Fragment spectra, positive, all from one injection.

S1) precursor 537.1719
137.046	100
138.053	5
152.058	12	C5H6N5O+
208.975	9
226.075	7	C11H8N5O+
234.993	12
248.939	7
252.912	9
269.089	29
270.096	6
342.927	7
344.112	7
352.950	10
386.040	6
392.861	7
402.132	8
407.352	6
409.965	6
420.817	8
445.994	9
446.989	8
449.089	6
453.133	8	C19H17N8O6+
454.008	7
460.546	11
470.049	7
508.973	6
535.193	7
ID: Best ion formula, uncertain: C20H25N8O10+. Retention 0.9 min.

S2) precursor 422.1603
97.067	49
110.035	10	C4H4N3O+
113.063	30
116.018	11	C4H6NOS+
123.060	10	C3H11N2OS+
128.054	10	C6H10NS+
129.107	12
130.052	23
145.057	16
162.020	30
177.025	10	C9H7NOS+•
179.049	39
187.074	10
189.121	12
205.071	10	C8H13O6+
231.061	16	C12H11N2OS+
233.063	20
245.058	15
248.146	11	C10H22N3O2S+
291.110	15	C12H19O8+
308.095	100
325.924	11
327.115	11	C12H23O8S+
328.409	11
398.980	13
404.155	35
408.472	14
420.148	18
ID: Best ion formula, uncertain: C16H28N3O8S+. This scan alone may not settle the call. Retention 1.3 min.

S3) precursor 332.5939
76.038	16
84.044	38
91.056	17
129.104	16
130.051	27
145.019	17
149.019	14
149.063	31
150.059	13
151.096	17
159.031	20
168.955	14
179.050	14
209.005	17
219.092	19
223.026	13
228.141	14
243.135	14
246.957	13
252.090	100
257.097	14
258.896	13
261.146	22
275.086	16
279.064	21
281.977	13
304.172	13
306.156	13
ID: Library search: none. No formula scored well. Fragments with one fitting formula: 130.051 C5H8NO3+, 129.104 C6H13N2O+, 91.056 C7H7+. Commonly read as 91.056 (benzyl or tropylium), though other structures fit. Retention 1.4 min.

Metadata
Organism or sample type: Mus musculus
MS platform: Bruker impact HD (Q-TOF)
Preparation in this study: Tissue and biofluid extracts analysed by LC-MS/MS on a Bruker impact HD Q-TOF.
Material: fetal brain
Treatment: saline (vehicle control)
Time: embryonic day 17.5
Title: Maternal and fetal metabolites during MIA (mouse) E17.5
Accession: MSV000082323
